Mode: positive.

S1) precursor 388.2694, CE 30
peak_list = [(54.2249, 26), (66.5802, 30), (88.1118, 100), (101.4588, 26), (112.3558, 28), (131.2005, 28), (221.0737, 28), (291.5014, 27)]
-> Ion formula probably C20H38NO6+. This ion alone may not settle the call. Some main peaks are unassigned, so the spectrum may be mixed. The spectrum may be mixed. Retention time: 13.1 min.

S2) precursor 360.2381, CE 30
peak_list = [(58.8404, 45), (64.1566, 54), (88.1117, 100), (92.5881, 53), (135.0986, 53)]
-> Ion formula probably C18H34NO6+. This ion alone may not settle the call. Some main peaks are unassigned, so the spectrum may be mixed. The spectrum may be mixed. Retention time: 13.1 min.

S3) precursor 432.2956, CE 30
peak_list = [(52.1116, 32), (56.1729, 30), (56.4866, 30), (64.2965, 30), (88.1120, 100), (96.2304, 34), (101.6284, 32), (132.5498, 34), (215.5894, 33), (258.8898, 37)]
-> Ion formula probably C22H42NO7+. This scan alone may not settle the call. Some main peaks are unassigned, so the spectrum may be mixed. The spectrum may be mixed. Retention time: 13.1 min.

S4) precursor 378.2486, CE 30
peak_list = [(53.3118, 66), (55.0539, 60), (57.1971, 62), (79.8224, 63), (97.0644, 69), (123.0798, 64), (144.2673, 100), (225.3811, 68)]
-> Ion formula probably C18H36NO7+. Some main peaks are unassigned, so the spectrum may be mixed. The spectrum may be mixed. Retention time: 13.0 min.

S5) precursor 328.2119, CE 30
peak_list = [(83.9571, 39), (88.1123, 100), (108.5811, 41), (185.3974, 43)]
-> Ion formula probably C17H30NO5+. This ion alone may not settle the call. Some main peaks are unassigned, so the spectrum may be mixed. The spectrum may be mixed. Retention time: 13.0 min.

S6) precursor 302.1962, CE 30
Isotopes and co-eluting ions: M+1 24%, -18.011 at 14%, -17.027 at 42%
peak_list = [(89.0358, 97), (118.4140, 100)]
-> Ion formula probably C15H28NO5+. This scan alone may not settle the call. Some main peaks are unassigned, so the spectrum may be mixed. Retention time: 13.0 min.

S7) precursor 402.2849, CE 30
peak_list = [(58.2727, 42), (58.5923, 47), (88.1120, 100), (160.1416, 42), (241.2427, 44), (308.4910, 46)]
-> Ion formula probably C21H40NO6+. This scan alone may not settle the call. Some main peaks are unassigned, so the spectrum may be mixed. The spectrum may be mixed. Retention time: 13.0 min.

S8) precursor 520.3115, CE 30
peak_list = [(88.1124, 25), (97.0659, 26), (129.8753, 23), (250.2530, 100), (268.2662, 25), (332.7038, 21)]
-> By mass alone: 88.1124 C5H14N+. Candidate ion formulas, none certain: C25H46NO10+ 0.32. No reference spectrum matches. The spectrum may be mixed. Retention time: 13.0 min.

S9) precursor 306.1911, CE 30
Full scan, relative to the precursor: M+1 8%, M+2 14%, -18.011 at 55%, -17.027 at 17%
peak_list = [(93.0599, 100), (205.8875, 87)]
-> Ion formula probably C14H28NO6+. This ion alone may not settle the call. Some main peaks are unassigned, so the spectrum may be mixed. Retention time: 13.0 min.

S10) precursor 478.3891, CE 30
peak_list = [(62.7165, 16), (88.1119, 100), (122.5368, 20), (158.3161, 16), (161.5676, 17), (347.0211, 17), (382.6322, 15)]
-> Ion formula probably C29H52NO4+. This scan alone may not settle the call. Some main peaks are unassigned, so the spectrum may be mixed. The spectrum may be mixed. Retention time: 13.0 min.

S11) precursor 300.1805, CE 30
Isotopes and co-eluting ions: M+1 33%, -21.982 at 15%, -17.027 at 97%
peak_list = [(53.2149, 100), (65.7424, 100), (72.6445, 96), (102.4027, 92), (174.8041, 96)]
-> The ion is C15H26NO5+. This ion alone may not settle the call. Some main peaks are unassigned, so the spectrum may be mixed. Retention time: 13.1 min.

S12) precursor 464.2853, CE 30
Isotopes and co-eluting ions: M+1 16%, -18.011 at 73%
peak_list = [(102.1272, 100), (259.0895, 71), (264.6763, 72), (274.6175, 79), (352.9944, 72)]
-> Ion formula probably C22H42NO9+. This ion alone may not settle the call. Some main peaks are unassigned, so the spectrum may be mixed. Retention time: 13.1 min.

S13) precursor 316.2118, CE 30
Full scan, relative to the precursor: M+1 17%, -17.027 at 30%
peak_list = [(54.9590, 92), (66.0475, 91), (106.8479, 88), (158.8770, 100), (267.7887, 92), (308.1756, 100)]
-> Ion formula probably C16H30NO5+. This scan alone may not settle the call. Some main peaks are unassigned, so the spectrum may be mixed. Retention time: 13.0 min.

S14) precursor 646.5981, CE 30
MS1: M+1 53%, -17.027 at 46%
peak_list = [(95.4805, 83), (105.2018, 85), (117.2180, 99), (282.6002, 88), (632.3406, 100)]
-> Ion formula probably C38H80NO6+. This ion alone may not settle the call. Some main peaks are unassigned, so the spectrum may be mixed. Retention time: 13.0 min.

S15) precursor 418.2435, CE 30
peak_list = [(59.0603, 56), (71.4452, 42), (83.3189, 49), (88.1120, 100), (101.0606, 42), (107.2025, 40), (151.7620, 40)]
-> Ion formula probably C20H36NO8+. This scan alone may not settle the call. Some main peaks are unassigned, so the spectrum may be mixed. The spectrum may be mixed. Retention time: 13.0 min.

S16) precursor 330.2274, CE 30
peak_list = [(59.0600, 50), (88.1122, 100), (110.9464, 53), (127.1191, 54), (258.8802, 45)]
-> Ion formula probably C17H32NO5+. Some main peaks are unassigned, so the spectrum may be mixed. The spectrum may be mixed. Retention time: 13.0 min.

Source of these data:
Organism or sample type: Caenorhabditis elegans
MS platform: Thermo Orbitrap ID-X Tribrid
Method: positive mode lipidomics, C18
Medium: NGM plates with OP50, 51 mM NaCl
Time: day 1 adult
Genotype: osm-8(dr170) mutant
Material: whole worms (day 1 adults)
Sample metadata: sample source: C.Elegans tissue
Study: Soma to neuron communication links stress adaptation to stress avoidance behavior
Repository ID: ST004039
